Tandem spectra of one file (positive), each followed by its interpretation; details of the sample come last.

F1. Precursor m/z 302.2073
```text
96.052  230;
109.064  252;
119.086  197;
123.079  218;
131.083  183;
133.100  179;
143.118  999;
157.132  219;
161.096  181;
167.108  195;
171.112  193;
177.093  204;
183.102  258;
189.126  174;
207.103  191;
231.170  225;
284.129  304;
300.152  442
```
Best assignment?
Tentative composition C14H28N3O4+. The call may need more than this one scan. Retention 2.4 min.

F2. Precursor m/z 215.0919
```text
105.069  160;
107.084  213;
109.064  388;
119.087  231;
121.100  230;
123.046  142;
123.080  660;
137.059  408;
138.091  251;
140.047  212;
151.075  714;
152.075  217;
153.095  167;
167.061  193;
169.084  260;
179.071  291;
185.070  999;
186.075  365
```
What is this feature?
Losses from the precursor: 2 H2O to 179.071. Tentative composition C10H15O5+. Another ion of the same compound would help confirm this. Retention 2.4 min.

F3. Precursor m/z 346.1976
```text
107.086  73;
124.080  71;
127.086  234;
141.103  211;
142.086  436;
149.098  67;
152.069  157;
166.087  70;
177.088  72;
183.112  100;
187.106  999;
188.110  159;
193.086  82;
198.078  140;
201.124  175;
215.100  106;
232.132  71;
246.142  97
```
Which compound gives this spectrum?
Ion C15H28N3O6+, likely [M+H]+ of C15H27N3O6; structure open. A better scan would help confirm this. Retention 2.4 min.

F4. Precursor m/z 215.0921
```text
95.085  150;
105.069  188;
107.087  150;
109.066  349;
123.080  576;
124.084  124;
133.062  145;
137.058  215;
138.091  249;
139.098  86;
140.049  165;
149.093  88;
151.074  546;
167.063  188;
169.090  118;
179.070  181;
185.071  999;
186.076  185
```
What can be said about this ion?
Losses from the precursor: 2 H2O to 179.070. Tentative composition C10H15O5+. Another ion of the same compound would help confirm this. Much of the strong signal is not assigned to this ion. Retention 2.4 min.

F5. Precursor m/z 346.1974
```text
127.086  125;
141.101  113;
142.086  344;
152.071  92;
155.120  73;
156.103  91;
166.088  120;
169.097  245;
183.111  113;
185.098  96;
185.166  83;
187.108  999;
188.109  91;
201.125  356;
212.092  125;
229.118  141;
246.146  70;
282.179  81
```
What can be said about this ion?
Tentative composition C15H28N3O6+. Retention 2.4 min.
Candidates for C15H27N3O6 [M+H]+, with the chance of each: Val-Asp-Ile, CCC(C)C(NC(=O)C(CC(=O)O)NC(=O)C(N)C(C)C)C(=O)O: 0.20 | Leu-Asp-Val, CC(C)CC(N)C(=O)NC(CC(=O)O)C(=O)NC(C(=O)O)C(C)C: 0.07 | Asp-Val-Leu, CC(C)CC(NC(=O)C(NC(=O)C(N)CC(=O)O)C(C)C)C(=O)O: 0.05 | Asp-Val-Ile, CCC(C)C(NC(=O)C(NC(=O)C(N)CC(=O)O)C(C)C)C(=O)O: 0.03 | Ile-Asp-Val, CCC(C)C(N)C(=O)NC(CC(=O)O)C(=O)NC(C(=O)O)C(C)C: 0.03 | other: 0.62

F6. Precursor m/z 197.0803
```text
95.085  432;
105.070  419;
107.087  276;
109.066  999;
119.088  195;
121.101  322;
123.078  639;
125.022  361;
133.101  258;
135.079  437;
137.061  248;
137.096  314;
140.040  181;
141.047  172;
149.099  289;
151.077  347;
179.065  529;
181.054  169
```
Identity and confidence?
Fragments with one fitting formula: 105.070 C8H9+, 95.085 C7H11+. Retention 2.4 min.

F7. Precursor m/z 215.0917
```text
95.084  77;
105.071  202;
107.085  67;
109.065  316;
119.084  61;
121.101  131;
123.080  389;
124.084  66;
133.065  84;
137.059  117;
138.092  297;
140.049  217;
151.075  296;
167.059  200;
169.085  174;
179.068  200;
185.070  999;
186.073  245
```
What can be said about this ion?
Losses from the precursor: CH2O2 to 169.085, CH2O2 + H2O to 151.075. Tentative composition C10H15O5+. Another ion of the same compound would help confirm this. Much of the strong signal is not assigned to this ion. Retention 2.5 min.

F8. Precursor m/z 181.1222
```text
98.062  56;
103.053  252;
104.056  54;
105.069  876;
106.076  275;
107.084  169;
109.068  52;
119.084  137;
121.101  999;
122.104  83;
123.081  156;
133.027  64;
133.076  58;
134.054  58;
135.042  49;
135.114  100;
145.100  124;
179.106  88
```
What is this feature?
The ion is C11H17O2+. A better scan would help confirm this. Retention 2.5 min.

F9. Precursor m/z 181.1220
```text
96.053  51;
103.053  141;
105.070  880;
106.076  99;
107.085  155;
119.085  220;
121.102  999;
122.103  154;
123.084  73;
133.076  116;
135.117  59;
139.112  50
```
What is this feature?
Ion C11H17O2+, likely [M+H]+ of C11H16O2; structure open. A better scan would help confirm this. Retention 2.5 min.

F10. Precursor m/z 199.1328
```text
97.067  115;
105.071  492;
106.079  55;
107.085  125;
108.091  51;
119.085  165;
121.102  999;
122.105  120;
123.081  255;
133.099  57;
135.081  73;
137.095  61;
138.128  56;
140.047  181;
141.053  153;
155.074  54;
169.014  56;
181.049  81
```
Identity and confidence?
The ion is C11H19O3+. A better scan would help confirm this. Retention 2.5 min.

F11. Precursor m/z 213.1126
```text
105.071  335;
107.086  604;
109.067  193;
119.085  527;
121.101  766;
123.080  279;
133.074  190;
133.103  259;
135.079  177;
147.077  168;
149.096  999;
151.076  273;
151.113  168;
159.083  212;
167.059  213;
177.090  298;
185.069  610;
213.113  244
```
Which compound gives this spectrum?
Losses from the precursor: CH2O2 + H2O to 149.096. Tentative composition C11H17O4+. Retention 2.6 min.

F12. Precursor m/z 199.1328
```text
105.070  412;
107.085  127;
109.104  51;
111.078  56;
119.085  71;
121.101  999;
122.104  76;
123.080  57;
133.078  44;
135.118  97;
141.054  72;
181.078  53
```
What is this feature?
Ion C11H19O3+, likely [M+H]+ of C11H18O3; structure open. Retention 2.6 min.
Candidates for C11H18O3 [M+H]+, with the chance of each: CC1(C)CC(O)CC2(C)OC(=O)CC12: 0.23 | other: 0.77

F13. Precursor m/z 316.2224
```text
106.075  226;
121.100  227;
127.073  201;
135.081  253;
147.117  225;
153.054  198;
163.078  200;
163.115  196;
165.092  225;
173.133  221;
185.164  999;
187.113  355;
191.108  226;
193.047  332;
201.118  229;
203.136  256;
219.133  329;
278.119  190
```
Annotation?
Tentative composition C15H30N3O4+. The call may need more than this one scan. Retention 2.6 min.

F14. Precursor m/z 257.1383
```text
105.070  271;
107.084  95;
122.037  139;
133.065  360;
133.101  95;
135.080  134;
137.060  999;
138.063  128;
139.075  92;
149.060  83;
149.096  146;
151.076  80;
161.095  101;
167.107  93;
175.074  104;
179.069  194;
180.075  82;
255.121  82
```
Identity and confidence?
Ion C13H21O5+, likely [M+H]+ of C13H20O5; structure open. Retention 2.6 min.
Candidates for C13H20O5 [M+H]+, with the chance of each: 2-[4-(3-Hydroxypropyl)-2-methoxyphenoxy]-1,3-propanediol, COc1cc(CCCO)ccc1OC(CO)CO: 0.10 | other: 0.90

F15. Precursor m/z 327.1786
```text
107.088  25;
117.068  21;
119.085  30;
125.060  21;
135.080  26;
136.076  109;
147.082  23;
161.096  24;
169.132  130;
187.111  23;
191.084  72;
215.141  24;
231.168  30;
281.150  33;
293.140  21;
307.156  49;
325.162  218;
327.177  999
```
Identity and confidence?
Tentative composition C16H24N4NaO2+. A better scan would help confirm this. Retention 2.6 min.

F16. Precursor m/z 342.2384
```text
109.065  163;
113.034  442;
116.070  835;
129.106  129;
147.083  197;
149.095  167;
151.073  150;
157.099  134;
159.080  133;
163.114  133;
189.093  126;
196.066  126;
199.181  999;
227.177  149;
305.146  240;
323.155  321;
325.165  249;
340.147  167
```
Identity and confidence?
Ion C17H32N3O4+, likely [M+H]+ of C17H31N3O4; structure open. Retention 2.6 min.
Candidates for C17H31N3O4 [M+H]+, with the chance of each: Ile-Leu-Pro, CCC(C)C(N)C(=O)NC(CC(C)C)C(=O)N1CCCC1C(=O)O: 0.20 | Leu-Leu-Pro, CC(C)CC(N)C(=O)NC(CC(C)C)C(=O)N1CCCC1C(=O)O: 0.18 | Ile-Ile-Pro, CCC(C)C(N)C(=O)NC(C(=O)N1CCCC1C(=O)O)C(C)CC: 0.06 | Leu-Ile-Pro, CCC(C)C(NC(=O)C(N)CC(C)C)C(=O)N1CCCC1C(=O)O: 0.05 | other: 0.51

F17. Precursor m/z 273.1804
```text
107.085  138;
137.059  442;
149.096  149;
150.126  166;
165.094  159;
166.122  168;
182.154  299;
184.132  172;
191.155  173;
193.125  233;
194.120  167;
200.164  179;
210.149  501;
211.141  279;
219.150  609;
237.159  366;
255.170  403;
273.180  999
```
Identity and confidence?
Losses from the precursor: H2O to 255.170, 2 H2O to 237.159, 3 H2O to 219.150. Tentative composition C13H25N2O4+. A better scan would help confirm this. Retention 2.6 min.

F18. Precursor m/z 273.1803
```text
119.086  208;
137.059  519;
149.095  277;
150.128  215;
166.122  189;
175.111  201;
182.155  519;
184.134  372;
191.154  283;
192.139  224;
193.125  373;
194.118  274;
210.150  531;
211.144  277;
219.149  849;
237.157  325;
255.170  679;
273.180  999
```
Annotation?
Losses from the precursor: H2O to 255.170, 3 H2O to 219.149. Tentative composition C13H25N2O4+. A better scan would help confirm this. Retention 2.6 min.

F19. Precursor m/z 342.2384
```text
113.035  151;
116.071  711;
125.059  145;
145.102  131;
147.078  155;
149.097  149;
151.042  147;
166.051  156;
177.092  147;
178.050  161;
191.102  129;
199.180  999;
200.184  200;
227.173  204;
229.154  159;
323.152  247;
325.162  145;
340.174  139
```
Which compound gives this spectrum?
Ion C17H32N3O4+, likely [M+H]+ of C17H31N3O4; structure open. Retention 2.6 min.
Candidates for C17H31N3O4 [M+H]+, with the chance of each: Leu-Leu-Pro, CC(C)CC(N)C(=O)NC(CC(C)C)C(=O)N1CCCC1C(=O)O: 0.20 | Ile-Leu-Pro, CCC(C)C(N)C(=O)NC(CC(C)C)C(=O)N1CCCC1C(=O)O: 0.16 | Ile-Ile-Pro, CCC(C)C(N)C(=O)NC(C(=O)N1CCCC1C(=O)O)C(C)CC: 0.09 | Leu-Ile-Pro, CCC(C)C(NC(=O)C(N)CC(C)C)C(=O)N1CCCC1C(=O)O: 0.08 | other: 0.47

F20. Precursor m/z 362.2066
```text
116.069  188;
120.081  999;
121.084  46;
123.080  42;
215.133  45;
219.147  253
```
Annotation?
Ion C19H28N3O4+, likely [M+H]+ of C19H27N3O4; structure open. Likely class: Carboxylic acids and derivatives. Retention 2.7 min.
Candidates for C19H27N3O4 [M+H]+, with the chance of each: Phe-Val-Pro, CC(C)C(NC(=O)C(N)Cc1ccccc1)C(=O)N1CCCC1C(=O)O: 0.20 | Val-Phe-Pro, CC(C)C(N)C(=O)NC(Cc1ccccc1)C(=O)N1CCCC1C(=O)O: 0.13 | other: 0.67

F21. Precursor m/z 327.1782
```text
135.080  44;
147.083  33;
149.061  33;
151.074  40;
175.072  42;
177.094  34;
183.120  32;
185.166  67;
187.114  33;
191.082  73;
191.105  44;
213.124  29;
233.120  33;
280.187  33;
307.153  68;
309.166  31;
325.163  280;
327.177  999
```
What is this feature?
Tentative composition C16H24N4NaO2+. A better scan would help confirm this. Retention 2.7 min.

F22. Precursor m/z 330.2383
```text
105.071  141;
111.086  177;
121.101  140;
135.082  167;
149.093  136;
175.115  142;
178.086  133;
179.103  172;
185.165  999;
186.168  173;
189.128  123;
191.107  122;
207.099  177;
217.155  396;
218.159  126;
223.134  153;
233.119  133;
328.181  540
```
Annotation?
Tentative composition C16H32N3O4+. Retention 2.7 min.

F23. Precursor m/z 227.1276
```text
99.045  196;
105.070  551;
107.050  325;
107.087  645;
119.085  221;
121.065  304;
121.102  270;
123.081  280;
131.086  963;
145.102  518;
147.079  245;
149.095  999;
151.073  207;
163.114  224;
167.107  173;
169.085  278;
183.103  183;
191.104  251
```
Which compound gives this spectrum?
Losses from the precursor: C2H4O2 to 167.107. Tentatively 12-hydroxyjasmonic acid, O=C(O)CC1CCC(=O)C1CC=CCCO (C12H18O4, [M+H]+). Likely class: Fatty Acyls. Retention 2.7 min.
Candidates for C12H18O4 [M+H]+, with the chance of each: 12-hydroxyjasmonic acid, O=C(O)CC1CCC(=O)C1CC=CCCO: 0.52 | 4'-hydroxyjasmonic acid, CC(O)C=CCC1C(=O)CCC1CC(=O)O: 0.07 | 8-hydroxyjasmonic acid, CCC=CC(O)C1C(=O)CCC1CC(=O)O: 0.03 | other: 0.38

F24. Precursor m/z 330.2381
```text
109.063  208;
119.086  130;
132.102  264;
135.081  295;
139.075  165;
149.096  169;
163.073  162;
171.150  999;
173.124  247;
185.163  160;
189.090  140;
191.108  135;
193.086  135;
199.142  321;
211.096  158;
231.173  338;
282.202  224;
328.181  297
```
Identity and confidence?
Ion C16H32N3O4+, likely [M+H]+ of C16H31N3O4; structure open. A better scan would help confirm this. Retention 2.7 min.
Candidates for C16H31N3O4 [M+H]+, with the chance of each: Val-Val-Ile, CCC(C)C(NC(=O)C(NC(=O)C(N)C(C)C)C(C)C)C(=O)O: 0.31 | other: 0.69

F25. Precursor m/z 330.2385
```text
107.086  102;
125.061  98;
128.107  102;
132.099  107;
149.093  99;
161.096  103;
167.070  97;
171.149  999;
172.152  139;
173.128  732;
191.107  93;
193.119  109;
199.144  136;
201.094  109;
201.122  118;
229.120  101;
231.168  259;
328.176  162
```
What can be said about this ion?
Ion C16H32N3O4+, likely [M+H]+ of C16H31N3O4; structure open. Retention 2.8 min.
Candidates for C16H31N3O4 [M+H]+, with the chance of each: Val-Val-Ile, CCC(C)C(NC(=O)C(NC(=O)C(N)C(C)C)C(C)C)C(=O)O: 0.26 | COC(=O)C(NC(=O)C(NC(=O)C(N)C(C)C)C(C)C)C(C)C: 0.04 | other: 0.70

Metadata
Organism or sample type: Atta texana
Acquired on: maXis
Run details: method: C18 reversed phase LC, maXis Q-TOF, ESI positive; material: fungus garden; setting: fungus garden layer A; extract: dichloromethane-methanol (2:1)
Data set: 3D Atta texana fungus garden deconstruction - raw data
